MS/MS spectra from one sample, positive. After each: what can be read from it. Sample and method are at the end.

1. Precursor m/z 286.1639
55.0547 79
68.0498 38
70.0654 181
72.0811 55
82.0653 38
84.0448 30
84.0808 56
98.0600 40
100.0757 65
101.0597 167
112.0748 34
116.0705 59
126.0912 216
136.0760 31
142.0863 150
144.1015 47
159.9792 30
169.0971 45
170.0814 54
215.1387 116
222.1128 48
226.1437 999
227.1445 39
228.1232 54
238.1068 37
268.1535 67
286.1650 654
Formula candidates: C14H24NO5+ 0.88. If right, neutral C14H23NO5, [M+H]+. Under C14H24NO5+: assigned ions: 268.1535 C14H22NO4+, 228.1232 C11H18NO4+, 226.1437 C12H20NO3+, 222.1128 C12H16NO3+, 170.0814 C8H12NO3+, 144.1015 C7H14NO2+, 142.0863 C7H12NO2+, 126.0912 C7H12NO+, 116.0705 C5H10NO2+, 101.0597 C5H9O2+, 100.0757 C5H10NO+, 84.0808 C5H10N+, 72.0811 C4H10N+, 70.0654 C4H8N+, 55.0547 C4H7+. Precursor loses C2H4O2 to 226.1437. tR 29 s.

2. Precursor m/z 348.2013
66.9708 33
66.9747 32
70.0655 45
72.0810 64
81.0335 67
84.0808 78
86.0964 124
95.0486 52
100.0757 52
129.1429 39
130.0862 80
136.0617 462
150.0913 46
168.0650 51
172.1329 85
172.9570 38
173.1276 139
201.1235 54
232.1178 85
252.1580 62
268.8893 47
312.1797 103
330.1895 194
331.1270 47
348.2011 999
Precursor loses 2 H2O to 312.1797. Fragments with one fitting formula: 172.1329 C9H18NO2+, 136.0617 C5H6N5+, 130.0862 C6H12NO2+, 100.0757 C5H10NO+, 95.0486 C6H7O+, 86.0964 C5H12N+, 84.0808 C5H10N+, 81.0335 C5H5O+, 72.0810 C4H10N+, 70.0655 C4H8N+. Often a marker: 136.0617 (protonated adenine), 86.0964 (leucine or isoleucine immonium), 84.0808 (lysine or pipecolate immonium); isomers are possible. tR 29 s.

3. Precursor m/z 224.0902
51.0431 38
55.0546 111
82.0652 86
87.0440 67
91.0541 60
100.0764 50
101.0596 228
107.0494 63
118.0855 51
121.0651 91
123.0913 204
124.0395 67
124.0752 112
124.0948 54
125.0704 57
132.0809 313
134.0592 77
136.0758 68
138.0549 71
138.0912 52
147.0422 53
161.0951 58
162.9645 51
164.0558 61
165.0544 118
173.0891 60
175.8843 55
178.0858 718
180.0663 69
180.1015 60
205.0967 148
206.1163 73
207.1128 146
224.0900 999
Precursor loses CH2O2 to 178.0858. Fragments with one fitting formula: 138.0912 C8H12NO+, 138.0549 C7H8NO2+, 136.0758 C8H10NO+, 132.0809 C9H10N+, 124.0752 C7H10NO+, 124.0395 C6H6NO2+, 121.0651 C8H9O+, 107.0494 C7H7O+, 101.0596 C5H9O2+, 91.0541 C7H7+, 87.0440 C4H7O2+, 82.0652 C5H8N+, 55.0546 C4H7+. tR 31 s.

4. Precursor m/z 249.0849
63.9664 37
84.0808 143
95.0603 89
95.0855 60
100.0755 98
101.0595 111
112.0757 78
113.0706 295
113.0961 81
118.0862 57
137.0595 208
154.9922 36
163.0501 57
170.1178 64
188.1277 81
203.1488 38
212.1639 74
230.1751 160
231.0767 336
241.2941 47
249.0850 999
Ion C10H14N2NaO4+, likely [M+Na]+ of C10H14N2O4; structure open. This ion alone may not settle the call. Confidence 0.72. tR 31 s.
Peaks: 249.0850: C10H14N2NaO4+ precursor | 163.0501: C8H7N2O2+ (C2H7NaO2 lost) | 137.0595: C8H9O2+ (C2H5N2NaO2 lost) | 118.0862: C5H12NO2+ (C5H2NNaO2 lost) | 113.0961: C7H13O+ (C3HN2NaO3 lost) | 113.0706: C5H9N2O+ (C5H5NaO3 lost) | 112.0757: C6H10NO+ (C4H4NNaO3 lost) | 101.0595: C5H9O2+ (C5H5N2NaO2 lost) | 100.0755: C5H10NO+ (C5H4NNaO3 lost) | 95.0855: C7H11+ (C3H3N2NaO4 lost) | 95.0603: C5H7N2+ (C5H7NaO4 lost) | 84.0808: C5H10N+ (C5H4NNaO4 lost)

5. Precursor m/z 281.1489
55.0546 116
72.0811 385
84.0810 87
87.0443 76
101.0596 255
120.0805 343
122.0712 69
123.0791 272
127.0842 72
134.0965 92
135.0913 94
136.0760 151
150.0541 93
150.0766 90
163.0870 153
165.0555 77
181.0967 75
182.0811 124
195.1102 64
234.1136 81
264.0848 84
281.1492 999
Tentatively Val-Tyr, CC(C)C(N)C(=O)NC(Cc1ccc(O)cc1)C(=O)O or a related isomer (C14H20N2O4, [M+H]+). Likely class: Carboxylic acids and derivatives. Confidence 0.53. tR 32 s.
Candidates for C14H20N2O4 [M+H]+, with the chance of each: Val-Tyr, CC(C)C(N)C(=O)NC(Cc1ccc(O)cc1)C(=O)O 0.53 | not listed 0.47
Peaks: 281.1492: C14H21N2O4+ precursor | 182.0811: C9H12NO3+ (C5H9NO lost) | 181.0967: C9H13N2O2+ (C5H8O2 lost) | 163.0870: C9H11N2O+ (C5H10O3 lost) | 150.0766: C5H12NO4+ (C9H9N lost) | 150.0541: C8H8NO2+ (C6H13NO2 lost) | 136.0760: C8H10NO+ (C6H11NO3 lost) | 135.0913: C8H11N2+ (C6H10O4 lost) | 134.0965: C9H12N+ (C5H9NO4 lost) | 120.0805: C8H10N+ (C6H11NO4 lost) | 101.0596: C5H9O2+ (C9H12N2O2 lost) | 87.0443: C4H7O2+ (C10H14N2O2 lost) | 84.0810: C5H10N+ (C9H11NO4 lost) | 72.0811: C4H10N+ | 55.0546: C4H7+

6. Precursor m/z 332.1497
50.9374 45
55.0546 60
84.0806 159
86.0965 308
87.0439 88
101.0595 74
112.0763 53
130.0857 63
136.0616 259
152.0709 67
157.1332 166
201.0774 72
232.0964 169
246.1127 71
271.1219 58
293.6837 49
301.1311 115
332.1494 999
Ion formula probably C18H22NO5+. A better scan would help confirm this. Confidence 0.78. tR 32 s.
Peaks: 332.1494: C18H22NO5+ precursor | 301.1311: C17H19NO4+• | 246.1127: C14H16NO3+ (C4H6O2 lost) | 232.0964: C13H14NO3+ (C5H8O2 lost) | 201.0774: C12H11NO2+• | 152.0709: C8H10NO2+ (C10H12O3 lost) | 130.0857: C6H12NO2+ | 112.0763: C6H10NO+ | 101.0595: C5H9O2+ | 87.0439: C4H7O2+ | 86.0965: C5H12N+ | 84.0806: C5H10N+ | 55.0546: C4H7+

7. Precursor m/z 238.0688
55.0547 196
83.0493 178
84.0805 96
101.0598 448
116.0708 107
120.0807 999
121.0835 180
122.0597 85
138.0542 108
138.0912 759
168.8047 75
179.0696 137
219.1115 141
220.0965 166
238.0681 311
Fragments with one fitting formula: 138.0912 C8H12NO+, 122.0597 C7H8NO+, 116.0708 C5H10NO2+, 101.0598 C5H9O2+, 84.0805 C5H10N+, 83.0493 C5H7O+. tR 32 s.

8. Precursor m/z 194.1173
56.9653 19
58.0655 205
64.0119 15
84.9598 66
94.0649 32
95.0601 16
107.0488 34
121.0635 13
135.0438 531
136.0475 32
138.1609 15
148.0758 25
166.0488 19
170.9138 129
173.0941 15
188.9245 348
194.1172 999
Tentatively (4-carboxyphenyl)methyl-trimethylazanium, C[N+](C)(C)Cc1ccc(C(=O)O)cc1 (C11H16NO2, [M]+). Confidence 0.66. tR 33 s.
Candidates for C11H16NO2 [M]+, with the chance of each: (4-carboxyphenyl)methyl-trimethylazanium, C[N+](C)(C)Cc1ccc(C(=O)O)cc1 0.66 | (3-carboxyphenyl)methyl-trimethylazanium, C[N+](C)(C)Cc1cccc(C(=O)O)c1 0.03 | not listed 0.31
Peaks: 194.1172: C11H16NO2+ precursor | 148.0758: C9H10NO+ (C2H6O lost) | 135.0438: C8H7O2+ (C3H9N lost) | 107.0488: C7H7O+ (C4H9NO lost) | 94.0649: C6H8N+ (C5H8O2 lost) | 58.0655: C3H8N+ (C8H8O2 lost)

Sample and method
Sample origin: Ceratotherium simum simum (southern white rhinoceros)
Instrument: Q Exactive
Study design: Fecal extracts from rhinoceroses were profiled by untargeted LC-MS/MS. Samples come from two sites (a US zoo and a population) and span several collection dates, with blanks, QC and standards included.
Latitude and longitude as deposited: 32.88 N, 117.23 W
Method: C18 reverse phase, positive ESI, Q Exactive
Setting: zoo
Material: feces
Sex: female
Extract: methanol-water (1:1)
Health: healthy
Title: SD Zoo - Rhino fecal samples 2019
